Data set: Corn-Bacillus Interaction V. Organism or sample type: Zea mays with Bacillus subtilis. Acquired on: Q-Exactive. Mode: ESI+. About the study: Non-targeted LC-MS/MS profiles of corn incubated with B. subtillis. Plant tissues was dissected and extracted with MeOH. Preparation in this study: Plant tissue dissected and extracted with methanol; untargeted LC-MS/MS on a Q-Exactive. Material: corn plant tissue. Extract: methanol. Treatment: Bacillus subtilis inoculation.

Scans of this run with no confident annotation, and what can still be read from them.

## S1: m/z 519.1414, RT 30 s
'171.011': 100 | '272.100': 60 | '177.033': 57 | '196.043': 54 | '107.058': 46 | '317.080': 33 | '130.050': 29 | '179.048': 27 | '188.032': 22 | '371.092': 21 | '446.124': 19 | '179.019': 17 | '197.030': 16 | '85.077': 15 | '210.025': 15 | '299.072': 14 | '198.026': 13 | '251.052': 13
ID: C19H27N4O11S+; most likely C19H26N4O11S as [M+H]+. No structure assigned. This scan alone may not settle the call. Estimated probability 0.72.
Peaks: 85.077: C4H9N2+; 130.050: C5H8NO3+; 171.011: C7H7O3S+; 196.043: C9H10NO2S+; 210.025: C5H8NO8+; 272.100: C11H16N2O6+•; 317.080: C12H17N2O6S+; 371.092: C15H19N2O7S+; 446.124: C17H24N3O9S+ loss of C2H3NO2

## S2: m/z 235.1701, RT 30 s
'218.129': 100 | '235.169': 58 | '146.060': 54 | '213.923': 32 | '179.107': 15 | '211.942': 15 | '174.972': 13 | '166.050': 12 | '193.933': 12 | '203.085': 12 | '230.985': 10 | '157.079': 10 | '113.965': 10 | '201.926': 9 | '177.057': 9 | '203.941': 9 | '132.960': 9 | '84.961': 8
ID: Tentative composition C15H23O2+. This scan alone may not settle the call.

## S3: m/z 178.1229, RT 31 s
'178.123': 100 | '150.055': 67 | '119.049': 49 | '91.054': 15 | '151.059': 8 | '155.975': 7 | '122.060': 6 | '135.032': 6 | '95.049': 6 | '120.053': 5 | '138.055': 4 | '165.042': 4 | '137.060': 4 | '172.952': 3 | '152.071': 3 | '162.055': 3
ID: The ion is C11H16NO+.

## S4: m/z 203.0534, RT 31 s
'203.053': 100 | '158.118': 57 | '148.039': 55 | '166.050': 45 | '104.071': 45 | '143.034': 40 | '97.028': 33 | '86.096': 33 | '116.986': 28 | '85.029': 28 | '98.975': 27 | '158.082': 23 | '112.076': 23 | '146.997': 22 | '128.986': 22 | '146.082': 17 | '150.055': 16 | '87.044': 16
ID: Low-mass fragments fit 87.044 C4H7O2+, 85.029 C4H5O2+.

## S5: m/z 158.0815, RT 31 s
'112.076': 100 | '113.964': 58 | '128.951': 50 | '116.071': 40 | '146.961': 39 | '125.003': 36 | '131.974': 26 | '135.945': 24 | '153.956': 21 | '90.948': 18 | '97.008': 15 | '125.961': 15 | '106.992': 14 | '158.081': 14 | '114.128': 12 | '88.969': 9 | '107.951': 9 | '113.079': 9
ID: C7H12NO3+; most likely C7H11NO3 as [M+H]+. No structure assigned. Some main peaks are unassigned, so the spectrum may be mixed.

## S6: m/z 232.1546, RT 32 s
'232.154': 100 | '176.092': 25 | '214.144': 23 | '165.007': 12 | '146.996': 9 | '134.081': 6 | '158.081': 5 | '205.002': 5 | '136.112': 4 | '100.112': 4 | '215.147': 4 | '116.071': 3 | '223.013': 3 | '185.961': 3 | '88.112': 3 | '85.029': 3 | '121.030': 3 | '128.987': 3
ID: The ion is C11H22NO4+. This scan alone may not settle the call. Estimated probability 0.93.
Peaks: 85.029: C4H5O2+; 88.112: C5H14N+; 100.112: C6H14N+; 116.071: C5H10NO2+; 134.081: C5H12NO3+ loss of C6H10O; 136.112: C9H14N+ loss of C2H8O4; 158.081: C7H12NO3+ loss of C4H10O; 176.092: C7H14NO4+ loss of C4H8; 214.144: C11H20NO3+ loss of H2O; 232.154: C11H22NO4+ (precursor)

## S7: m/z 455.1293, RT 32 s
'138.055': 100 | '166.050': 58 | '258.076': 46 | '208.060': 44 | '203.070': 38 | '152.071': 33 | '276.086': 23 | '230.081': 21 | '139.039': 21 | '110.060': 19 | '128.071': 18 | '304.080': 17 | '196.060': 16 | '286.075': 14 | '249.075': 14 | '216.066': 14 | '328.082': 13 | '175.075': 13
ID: Tentative formulas, best first: C19H23N2O11+ (96% of fragment height).

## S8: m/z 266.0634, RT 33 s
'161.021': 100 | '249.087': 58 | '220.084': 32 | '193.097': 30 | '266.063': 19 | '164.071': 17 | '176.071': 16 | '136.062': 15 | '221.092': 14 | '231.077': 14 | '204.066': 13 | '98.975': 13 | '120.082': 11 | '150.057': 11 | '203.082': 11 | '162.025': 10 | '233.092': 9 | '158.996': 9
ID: Tentative composition C10H13NNaO6+. Some main peaks are unassigned, so the spectrum may be mixed.

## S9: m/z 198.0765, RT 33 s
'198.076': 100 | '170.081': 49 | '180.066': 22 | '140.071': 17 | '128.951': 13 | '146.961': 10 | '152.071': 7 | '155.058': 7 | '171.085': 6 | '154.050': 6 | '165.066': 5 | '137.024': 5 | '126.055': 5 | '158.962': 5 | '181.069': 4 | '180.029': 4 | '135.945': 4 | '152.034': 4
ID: Tentative composition C9H12NO4+. The call may need more than this one scan. Estimated probability 0.71.
Ranked candidates for C9H11NO4 [M+H]+: 11% 2-hydroxy-N-(2-hydroxy-4-methoxyphenyl)acetamide, COc1ccc(NC(=O)CO)c(O)c1; 89% other
Peaks: 126.055: C6H8NO2+ loss of C3H4O2; 137.024: C7H5O3+ loss of C2H7NO; 140.071: C7H10NO2+ loss of C2H2O2; 152.034: C7H6NO3+ loss of C2H6O; 152.071: C8H10NO2+ loss of CH2O2; 154.050: C7H8NO3+ loss of C2H4O; 155.058: C7H9NO3+•; 170.081: C8H12NO3+ loss of CO; 180.066: C9H10NO3+ loss of H2O; 198.076: C9H12NO4+ (precursor)

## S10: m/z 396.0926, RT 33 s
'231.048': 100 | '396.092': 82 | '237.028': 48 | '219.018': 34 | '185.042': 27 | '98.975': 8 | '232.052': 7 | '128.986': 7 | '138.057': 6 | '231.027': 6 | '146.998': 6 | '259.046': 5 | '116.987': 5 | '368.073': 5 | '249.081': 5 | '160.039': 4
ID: Likely DIMBOA + O-Hex, COc1ccc2c(c1)OC(OC1OC(CO)C(O)C(O)C1O)C(=O)N2O or a close isomer (C15H19NO10, [M+Na]+). This scan alone may not settle the call. Estimated probability 0.74.
Ranked candidates for C15H19NO10 [M+Na]+: 74% DIMBOA + O-Hex, COc1ccc2c(c1)OC(OC1OC(CO)C(O)C(O)C1O)C(=O)N2O; 26% other
Peaks: 160.039: C9H6NO2+; 185.042: C6H10NaO5+; 231.027: C10H8NaO5+; 231.048: C7H12NaO7+; 237.028: C10H7NO6+•; 259.046: C10H11O8+; 396.092: C15H19NNaO10+ (precursor)

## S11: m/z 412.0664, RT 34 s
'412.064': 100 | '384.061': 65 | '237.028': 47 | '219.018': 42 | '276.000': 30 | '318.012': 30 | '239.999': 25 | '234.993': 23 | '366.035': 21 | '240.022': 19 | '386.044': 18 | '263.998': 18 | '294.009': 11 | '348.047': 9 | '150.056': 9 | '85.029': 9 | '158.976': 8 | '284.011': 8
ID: Low-mass fragments fit 85.029 C4H5O2+.

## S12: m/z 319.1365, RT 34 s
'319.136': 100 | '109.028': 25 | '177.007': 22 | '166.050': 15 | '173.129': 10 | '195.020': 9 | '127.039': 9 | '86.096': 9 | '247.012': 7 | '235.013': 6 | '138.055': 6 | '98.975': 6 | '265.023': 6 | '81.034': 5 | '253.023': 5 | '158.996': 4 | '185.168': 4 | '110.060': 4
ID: Low-mass fragments fit 86.096 C5H12N+. Often a marker: 86.096 (leucine or isoleucine immonium); isomers are possible.

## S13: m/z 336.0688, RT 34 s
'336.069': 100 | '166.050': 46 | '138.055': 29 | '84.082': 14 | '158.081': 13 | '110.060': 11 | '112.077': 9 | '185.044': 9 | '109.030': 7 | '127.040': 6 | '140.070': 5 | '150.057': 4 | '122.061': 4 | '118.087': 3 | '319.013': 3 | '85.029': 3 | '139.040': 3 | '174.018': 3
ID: Tentative composition C13H15NNaO8+. Another ion of the same compound would help confirm this. Estimated probability 0.54.
Peaks: 84.082: C5H10N+; 85.029: C4H5O2+; 110.060: C6H8NO+; 118.087: C5H12NO2+; 122.061: C7H8NO+; 138.055: C7H8NO2+; 140.070: C7H10NO2+; 158.081: C7H12NO3+; 166.050: C8H8NO3+; 185.044: C8H9O5+; 336.069: C13H15NNaO8+ (precursor)

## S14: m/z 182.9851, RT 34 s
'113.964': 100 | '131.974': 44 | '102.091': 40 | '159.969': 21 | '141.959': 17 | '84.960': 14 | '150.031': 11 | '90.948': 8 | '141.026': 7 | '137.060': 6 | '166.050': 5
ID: Reads as inorganic or metal-containing ion. Estimated probability 0.80.

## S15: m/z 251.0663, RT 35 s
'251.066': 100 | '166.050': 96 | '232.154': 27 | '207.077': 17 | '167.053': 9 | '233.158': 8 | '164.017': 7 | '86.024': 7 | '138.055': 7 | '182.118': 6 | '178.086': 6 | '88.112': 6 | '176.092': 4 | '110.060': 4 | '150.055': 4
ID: Tentative formulas, best first: C11H11N2O5+ (47% of fragment height). Losses from the precursor: CO2 to 207.077. Low-mass fragments fit 86.024 C3H4NO2+.

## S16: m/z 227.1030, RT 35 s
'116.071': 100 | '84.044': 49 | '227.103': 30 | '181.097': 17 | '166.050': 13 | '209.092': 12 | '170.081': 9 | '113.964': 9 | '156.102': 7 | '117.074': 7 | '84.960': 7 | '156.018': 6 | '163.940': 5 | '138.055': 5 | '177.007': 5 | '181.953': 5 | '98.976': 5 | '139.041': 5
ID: Tentatively PyroGlu-Pro, O=C1CCC(C(=O)N2CCCC2C(=O)O)N1 or a related isomer (C10H14N2O4, [M+H]+). Estimated probability 0.60.
Ranked candidates for C10H14N2O4 [M+H]+: 20% PyroGlu-Pro, O=C1CCC(C(=O)N2CCCC2C(=O)O)N1; 5% CC1=NC(C(=O)N2CCCC2C(=O)O)CO1; 75% other
Peaks: 84.044: C4H6NO+; 116.071: C5H10NO2+; 138.055: C7H8NO2+ loss of C3H7NO2; 156.102: C8H14NO2+ loss of C2HNO2; 166.050: C8H8NO3+ loss of C2H7NO; 170.081: C8H12NO3+ loss of C2H3NO; 181.097: C9H13N2O2+ loss of CH2O2; 209.092: C10H13N2O3+ loss of H2O; 227.103: C10H15N2O4+ (precursor)

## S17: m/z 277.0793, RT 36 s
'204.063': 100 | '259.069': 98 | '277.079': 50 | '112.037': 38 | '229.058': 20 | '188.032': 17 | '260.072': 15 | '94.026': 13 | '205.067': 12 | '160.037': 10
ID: Tentative formulas, best first: C11H12F3N2O3+ (85% of fragment height). Losses from the precursor: H2O to 259.069.

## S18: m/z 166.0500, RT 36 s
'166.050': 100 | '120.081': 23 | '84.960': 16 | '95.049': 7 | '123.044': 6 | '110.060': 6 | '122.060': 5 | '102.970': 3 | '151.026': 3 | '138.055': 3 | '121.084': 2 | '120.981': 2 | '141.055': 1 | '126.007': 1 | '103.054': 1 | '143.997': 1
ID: Tentative composition C8H8NO3+. This scan alone may not settle the call.

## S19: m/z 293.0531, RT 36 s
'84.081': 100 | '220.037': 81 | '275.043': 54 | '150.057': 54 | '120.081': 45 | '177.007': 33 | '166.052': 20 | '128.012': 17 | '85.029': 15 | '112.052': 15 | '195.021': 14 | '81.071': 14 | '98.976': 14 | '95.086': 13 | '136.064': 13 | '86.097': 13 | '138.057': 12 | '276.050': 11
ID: Losses from the precursor: H2O to 275.043. Low-mass fragments fit 86.097 C5H12N+, 84.081 C5H10N+, 81.071 C6H9+. Often a marker: 84.081 (lysine or pipecolate immonium); isomers are possible.

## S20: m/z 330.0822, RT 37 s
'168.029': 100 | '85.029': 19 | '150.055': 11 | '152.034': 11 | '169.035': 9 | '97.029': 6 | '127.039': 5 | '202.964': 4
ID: C13H16NO9+; most likely C13H15NO9 as [M+H]+. No structure assigned. Estimated probability 0.82.
Peaks: 85.029: C4H5O2+; 97.029: C5H5O2+; 127.039: C6H7O3+; 150.055: C8H8NO2+; 152.034: C7H6NO3+; 168.029: C7H6NO4+

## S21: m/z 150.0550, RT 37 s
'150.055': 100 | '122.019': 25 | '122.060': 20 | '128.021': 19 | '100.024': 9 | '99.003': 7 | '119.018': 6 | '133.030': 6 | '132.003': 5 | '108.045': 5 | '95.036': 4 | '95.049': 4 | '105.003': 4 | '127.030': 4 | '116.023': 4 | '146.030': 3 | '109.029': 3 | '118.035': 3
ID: C8H8NO2+; most likely C8H7NO2 as [M+H]+. No structure assigned.

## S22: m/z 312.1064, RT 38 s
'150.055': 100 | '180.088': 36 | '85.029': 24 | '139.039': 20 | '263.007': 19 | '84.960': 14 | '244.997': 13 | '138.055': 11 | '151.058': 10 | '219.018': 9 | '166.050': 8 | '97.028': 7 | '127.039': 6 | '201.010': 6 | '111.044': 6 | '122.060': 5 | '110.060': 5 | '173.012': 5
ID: Tentative composition C14H18NO7+. Estimated probability 0.72.
Peaks: 85.029: C4H5O2+; 97.028: C5H5O2+; 110.060: C6H8NO+; 111.044: C6H7O2+; 122.060: C7H8NO+; 127.039: C6H7O3+; 138.055: C7H8NO2+; 139.039: C7H7O3+; 150.055: C8H8NO2+; 166.050: C8H8NO3+

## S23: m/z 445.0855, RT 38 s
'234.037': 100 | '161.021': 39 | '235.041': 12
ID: Tentative composition C18H18N2NaO10+. Estimated probability 0.89.
Peaks: 161.021: C7H6NaO3+; 234.037: C9H9NNaO5+

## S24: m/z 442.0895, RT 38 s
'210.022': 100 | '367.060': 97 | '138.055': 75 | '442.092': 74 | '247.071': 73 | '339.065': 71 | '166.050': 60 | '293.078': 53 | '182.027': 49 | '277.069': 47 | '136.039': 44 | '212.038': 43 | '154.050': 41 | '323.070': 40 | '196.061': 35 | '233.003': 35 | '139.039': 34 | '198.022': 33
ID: Tentative formulas, best first: C17H20N3O9S+ (100% of fragment height).

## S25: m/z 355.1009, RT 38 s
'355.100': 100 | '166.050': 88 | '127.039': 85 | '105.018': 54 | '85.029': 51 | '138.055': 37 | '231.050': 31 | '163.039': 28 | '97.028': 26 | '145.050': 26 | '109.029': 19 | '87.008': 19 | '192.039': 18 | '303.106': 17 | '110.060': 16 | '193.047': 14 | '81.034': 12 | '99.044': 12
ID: C14H20NaO9+; most likely C14H20O9 as [M+Na]+. No structure assigned. Estimated probability 0.88.
Ranked candidates for C14H20O9 [M+Na]+: 7% Koaburaside, COc1cc(OC2OC(CO)C(O)C(O)C2O)cc(OC)c1O; 4% Leonuriside A, COc1cc(O)cc(OC)c1OC1OC(CO)C(O)C(O)C1O; 89% other
Peaks: 81.034: C5H5O+; 85.029: C4H5O2+; 87.008: C3H3O3+; 97.028: C5H5O2+; 99.044: C5H7O2+; 105.018: C3H5O4+; 109.029: C6H5O2+; 127.039: C6H7O3+; 145.050: C6H9O4+; 163.039: C9H7O3+; 192.039: C8H9NaO4+•; 193.047: C8H10NaO4+; 231.050: C9H11O7+; 355.100: C14H20NaO9+ (precursor)
